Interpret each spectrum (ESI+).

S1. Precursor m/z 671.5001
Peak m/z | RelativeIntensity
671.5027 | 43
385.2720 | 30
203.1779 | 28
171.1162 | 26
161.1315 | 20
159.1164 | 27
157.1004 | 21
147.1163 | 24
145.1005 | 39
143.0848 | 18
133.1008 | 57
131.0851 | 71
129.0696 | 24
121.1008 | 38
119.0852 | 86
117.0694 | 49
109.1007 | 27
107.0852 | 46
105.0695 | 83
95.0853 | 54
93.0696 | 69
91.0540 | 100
Ion formula probably C45H67O4+. RT 2240 s.
Assigned peaks: 91.0540: C7H7+; 93.0696: C7H9+; 95.0853: C7H11+; 105.0695: C8H9+; 107.0852: C8H11+; 109.1007: C8H13+; 117.0694: C9H9+; 119.0852: C9H11+; 121.1008: C9H13+; 129.0696: C10H9+; 131.0851: C10H11+; 133.1008: C10H13+; 143.0848: C11H11+; 145.1005: C11H13+; 147.1163: C11H15+; 157.1004: C12H13+; 159.1164: C12H15+; 161.1315: C12H17+; 171.1162: C13H15+; 385.2720: C25H37O3+; 671.5027: C45H67O4+ precursor

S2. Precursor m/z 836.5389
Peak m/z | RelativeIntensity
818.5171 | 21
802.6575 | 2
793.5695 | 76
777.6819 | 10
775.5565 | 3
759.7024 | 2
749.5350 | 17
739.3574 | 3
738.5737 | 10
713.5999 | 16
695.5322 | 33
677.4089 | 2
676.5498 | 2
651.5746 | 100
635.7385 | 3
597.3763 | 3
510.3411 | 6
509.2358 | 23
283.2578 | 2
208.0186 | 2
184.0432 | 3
Ion formula C46H79NO10P+; adduct and structure open. A better scan would help confirm this. RT 2186 s.

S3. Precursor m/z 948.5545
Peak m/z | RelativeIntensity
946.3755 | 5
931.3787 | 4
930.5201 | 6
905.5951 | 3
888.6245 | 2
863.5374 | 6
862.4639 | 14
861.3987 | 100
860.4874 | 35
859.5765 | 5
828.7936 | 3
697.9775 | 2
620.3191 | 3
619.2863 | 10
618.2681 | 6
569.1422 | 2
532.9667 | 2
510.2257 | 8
Ion formula probably C51H83NO13P+. This ion alone may not settle the call. RT 2237 s.

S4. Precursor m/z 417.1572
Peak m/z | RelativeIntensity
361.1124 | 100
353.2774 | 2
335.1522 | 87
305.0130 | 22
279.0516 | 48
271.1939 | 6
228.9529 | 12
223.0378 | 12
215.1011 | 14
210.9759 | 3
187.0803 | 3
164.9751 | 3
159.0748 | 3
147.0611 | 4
Ion formula probably C19H31O6P2+. A better scan would help confirm this. RT 2146 s.

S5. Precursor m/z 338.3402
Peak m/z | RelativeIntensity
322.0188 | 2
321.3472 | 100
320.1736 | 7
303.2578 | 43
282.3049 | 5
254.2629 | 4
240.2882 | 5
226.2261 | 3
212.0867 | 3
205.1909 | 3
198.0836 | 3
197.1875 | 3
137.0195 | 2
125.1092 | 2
Ion formula C22H44NO+; adduct and structure open. A better scan would help confirm this. Some main peaks are unassigned, so the spectrum may be mixed. RT 2243 s.

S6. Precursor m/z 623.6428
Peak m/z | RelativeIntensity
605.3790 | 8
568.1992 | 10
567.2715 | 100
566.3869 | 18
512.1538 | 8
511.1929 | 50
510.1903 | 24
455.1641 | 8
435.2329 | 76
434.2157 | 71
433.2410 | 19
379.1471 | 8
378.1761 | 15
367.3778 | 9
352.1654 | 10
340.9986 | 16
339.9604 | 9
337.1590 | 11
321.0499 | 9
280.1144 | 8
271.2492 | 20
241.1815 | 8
Ion formula probably C40H83N2O2+. A better scan would help confirm this. RT 2163 s.

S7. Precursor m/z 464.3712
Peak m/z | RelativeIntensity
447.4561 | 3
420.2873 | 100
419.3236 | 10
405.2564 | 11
Ion formula C28H50NO4+; adduct and structure open. A better scan would help confirm this. Some main peaks are unassigned, so the spectrum may be mixed. RT 2215 s.

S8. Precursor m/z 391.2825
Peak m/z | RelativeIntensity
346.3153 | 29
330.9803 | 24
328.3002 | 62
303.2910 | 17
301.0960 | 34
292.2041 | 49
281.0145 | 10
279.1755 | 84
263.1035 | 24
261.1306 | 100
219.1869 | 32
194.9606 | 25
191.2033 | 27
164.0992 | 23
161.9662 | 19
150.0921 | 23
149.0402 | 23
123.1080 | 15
Ion formula probably C24H39O4+. A better scan would help confirm this. RT 2184 s.

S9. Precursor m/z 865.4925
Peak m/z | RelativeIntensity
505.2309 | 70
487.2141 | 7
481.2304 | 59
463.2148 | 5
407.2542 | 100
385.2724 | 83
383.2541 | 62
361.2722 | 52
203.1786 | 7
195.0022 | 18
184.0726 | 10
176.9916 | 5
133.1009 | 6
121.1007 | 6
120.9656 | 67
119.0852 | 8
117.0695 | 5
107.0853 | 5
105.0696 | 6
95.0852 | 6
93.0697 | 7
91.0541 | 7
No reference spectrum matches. Formula: undetermined. By mass alone: 133.1009 C10H13+, 121.1007 C9H13+, 119.0852 C9H11+, 117.0695 C9H9+, 107.0853 C8H11+, 105.0696 C8H9+, 95.0852 C7H11+, 93.0697 C7H9+, 91.0541 C7H7+. RT 2137 s.

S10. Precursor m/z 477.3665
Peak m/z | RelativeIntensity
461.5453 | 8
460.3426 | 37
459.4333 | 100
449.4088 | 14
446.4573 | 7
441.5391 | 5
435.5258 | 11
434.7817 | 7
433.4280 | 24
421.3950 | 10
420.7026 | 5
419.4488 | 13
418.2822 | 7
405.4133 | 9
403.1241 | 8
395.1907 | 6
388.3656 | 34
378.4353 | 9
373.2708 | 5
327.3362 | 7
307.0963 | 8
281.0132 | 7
Ion formula probably C28H49N2O4+. RT 2175 s.

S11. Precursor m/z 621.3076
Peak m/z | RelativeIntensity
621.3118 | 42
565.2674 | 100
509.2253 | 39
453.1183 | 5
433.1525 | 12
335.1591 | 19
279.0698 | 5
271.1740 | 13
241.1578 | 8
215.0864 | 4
Ion formula C33H51O7P2+; adduct and structure open. A better scan would help confirm this. RT 2144 s.

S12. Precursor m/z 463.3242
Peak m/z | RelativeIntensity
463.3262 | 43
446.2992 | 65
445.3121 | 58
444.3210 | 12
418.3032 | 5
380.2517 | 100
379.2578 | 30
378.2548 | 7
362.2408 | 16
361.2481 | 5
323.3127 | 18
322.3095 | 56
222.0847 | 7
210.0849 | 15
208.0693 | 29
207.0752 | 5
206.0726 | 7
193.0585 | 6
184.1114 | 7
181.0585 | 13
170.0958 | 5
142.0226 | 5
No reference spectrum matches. Formula candidates: C23H44N4NaO4+, score 0.29. Neutral losses: NH3 to 446.2992. RT 2166 s.

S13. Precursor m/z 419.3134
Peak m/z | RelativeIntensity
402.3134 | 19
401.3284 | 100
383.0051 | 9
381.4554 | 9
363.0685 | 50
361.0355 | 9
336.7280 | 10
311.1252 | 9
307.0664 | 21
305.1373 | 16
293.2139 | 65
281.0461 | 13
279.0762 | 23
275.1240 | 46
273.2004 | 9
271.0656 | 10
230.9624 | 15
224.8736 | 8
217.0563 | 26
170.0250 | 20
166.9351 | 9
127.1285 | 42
Ion formula probably C26H43O4+. Some main peaks are unassigned, so the spectrum may be mixed. RT 2139 s.

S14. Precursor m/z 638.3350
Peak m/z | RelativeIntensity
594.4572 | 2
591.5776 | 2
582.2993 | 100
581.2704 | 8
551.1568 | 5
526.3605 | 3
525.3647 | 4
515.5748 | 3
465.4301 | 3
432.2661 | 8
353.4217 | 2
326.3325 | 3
Ion formula probably C33H54NO7P2+. This ion alone may not settle the call. RT 2228 s.

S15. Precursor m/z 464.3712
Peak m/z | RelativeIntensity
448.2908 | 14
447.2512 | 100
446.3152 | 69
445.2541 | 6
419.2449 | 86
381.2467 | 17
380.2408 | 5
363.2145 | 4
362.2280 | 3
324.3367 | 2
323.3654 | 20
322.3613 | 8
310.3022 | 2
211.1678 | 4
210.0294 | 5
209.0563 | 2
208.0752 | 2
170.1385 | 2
Ion formula probably C28H50NO4+. Some main peaks are unassigned, so the spectrum may be mixed. RT 2152 s.

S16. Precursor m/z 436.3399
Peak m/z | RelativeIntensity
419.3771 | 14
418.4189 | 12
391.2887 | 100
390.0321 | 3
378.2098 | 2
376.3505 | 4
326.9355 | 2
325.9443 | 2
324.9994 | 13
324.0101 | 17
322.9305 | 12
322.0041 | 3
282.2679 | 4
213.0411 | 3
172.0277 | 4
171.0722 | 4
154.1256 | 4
Ion formula probably C26H46NO4+. A better scan would help confirm this. Some main peaks are unassigned, so the spectrum may be mixed. RT 2224 s.

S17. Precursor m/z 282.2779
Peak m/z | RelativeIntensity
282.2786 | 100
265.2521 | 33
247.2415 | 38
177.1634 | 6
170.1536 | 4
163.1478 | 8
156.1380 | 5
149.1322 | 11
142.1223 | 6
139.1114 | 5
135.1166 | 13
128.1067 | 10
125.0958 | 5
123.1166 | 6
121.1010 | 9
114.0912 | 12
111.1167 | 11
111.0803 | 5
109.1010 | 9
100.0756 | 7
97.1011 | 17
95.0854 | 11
A weak lead: FA 18:1 amide, C18H35NO, [M+H]+. RT 2183 s.
Assigned peaks: 95.0854: C7H11+; 97.1011: C7H13+; 100.0756: C5H10NO+; 109.1010: C8H13+; 111.0803: C7H11O+; 111.1167: C8H15+; 114.0912: C6H12NO+; 121.1010: C9H13+; 123.1166: C9H15+; 125.0958: C8H13O+; 128.1067: C7H14NO+; 135.1166: C10H15+; 139.1114: C9H15O+; 142.1223: C8H16NO+; 149.1322: C11H17+; 156.1380: C9H18NO+; 170.1536: C10H20NO+; 247.2415: C18H31+; 265.2521: C18H33O+; 282.2786: C18H36NO+ precursor

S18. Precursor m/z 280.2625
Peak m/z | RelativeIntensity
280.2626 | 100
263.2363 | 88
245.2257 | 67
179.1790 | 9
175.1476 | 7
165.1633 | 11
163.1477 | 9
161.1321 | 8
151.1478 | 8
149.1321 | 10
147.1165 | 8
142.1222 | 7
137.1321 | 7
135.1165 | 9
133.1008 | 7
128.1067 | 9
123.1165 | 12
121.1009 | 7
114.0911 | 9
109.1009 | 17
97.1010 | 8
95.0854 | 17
Likely the lipid FA 18:2 amide (C18H33NO, [M+H]+). RT 2177 s.
Assigned peaks: 95.0854: C7H11+; 97.1010: C7H13+; 109.1009: C8H13+; 114.0911: C6H12NO+; 121.1009: C9H13+; 123.1165: C9H15+; 128.1067: C7H14NO+; 133.1008: C10H13+; 135.1165: C10H15+; 137.1321: C10H17+; 142.1222: C8H16NO+; 147.1165: C11H15+; 149.1321: C11H17+; 151.1478: C11H19+; 163.1477: C12H19+; 165.1633: C12H21+; 179.1790: C13H23+; 245.2257: C18H29+; 263.2363: C18H31O+; 280.2626: C18H34NO+ precursor

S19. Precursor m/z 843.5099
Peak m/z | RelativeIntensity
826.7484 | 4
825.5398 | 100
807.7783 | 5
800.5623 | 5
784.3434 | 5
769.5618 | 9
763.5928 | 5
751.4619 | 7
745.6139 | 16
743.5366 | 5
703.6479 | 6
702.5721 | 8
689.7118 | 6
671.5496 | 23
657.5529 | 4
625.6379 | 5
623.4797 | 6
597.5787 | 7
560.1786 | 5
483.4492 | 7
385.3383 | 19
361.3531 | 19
Ion formula probably C48H76O10P+. This ion alone may not settle the call. Some main peaks are unassigned, so the spectrum may be mixed. RT 2140 s.

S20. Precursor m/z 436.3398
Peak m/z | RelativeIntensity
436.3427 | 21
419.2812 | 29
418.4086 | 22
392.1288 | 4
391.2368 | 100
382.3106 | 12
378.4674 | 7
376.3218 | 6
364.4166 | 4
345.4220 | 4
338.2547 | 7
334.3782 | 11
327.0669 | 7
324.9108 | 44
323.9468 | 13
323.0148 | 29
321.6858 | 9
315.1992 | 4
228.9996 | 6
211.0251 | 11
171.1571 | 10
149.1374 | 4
Ion formula probably C26H46NO4+. Some main peaks are unassigned, so the spectrum may be mixed. RT 2158 s.

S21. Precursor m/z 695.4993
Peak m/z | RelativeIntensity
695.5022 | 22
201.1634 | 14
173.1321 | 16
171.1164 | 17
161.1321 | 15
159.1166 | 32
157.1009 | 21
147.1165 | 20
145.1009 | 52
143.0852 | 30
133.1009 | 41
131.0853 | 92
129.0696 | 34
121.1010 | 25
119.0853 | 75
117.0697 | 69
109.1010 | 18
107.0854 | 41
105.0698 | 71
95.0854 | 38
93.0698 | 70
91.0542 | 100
Ion formula probably C47H67O4+. RT 2215 s.
Assigned peaks: 91.0542: C7H7+; 93.0698: C7H9+; 95.0854: C7H11+; 105.0698: C8H9+; 107.0854: C8H11+; 109.1010: C8H13+; 117.0697: C9H9+; 119.0853: C9H11+; 121.1010: C9H13+; 129.0696: C10H9+; 131.0853: C10H11+; 133.1009: C10H13+; 143.0852: C11H11+; 145.1009: C11H13+; 147.1165: C11H15+; 157.1009: C12H13+; 159.1166: C12H15+; 161.1321: C12H17+; 171.1164: C13H15+; 173.1321: C13H17+; 201.1634: C15H21+; 695.5022: C47H67O4+ precursor

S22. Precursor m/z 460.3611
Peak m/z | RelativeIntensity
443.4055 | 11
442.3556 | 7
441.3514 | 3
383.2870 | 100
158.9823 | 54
Ion formula C25H50NO6+; adduct and structure open. A better scan would help confirm this. Some main peaks are unassigned, so the spectrum may be mixed. RT 2227 s.

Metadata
Species: Mus musculus
Mass spectrometer: LTQ Orbitrap Velos
Extract: MPLEx chloroform/methanol, lipid phase
Method: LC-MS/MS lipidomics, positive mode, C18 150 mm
Treatment: mock (PBS)
Material: brain cortex
Strain: C57BL/6J
Time: 2 days
Project: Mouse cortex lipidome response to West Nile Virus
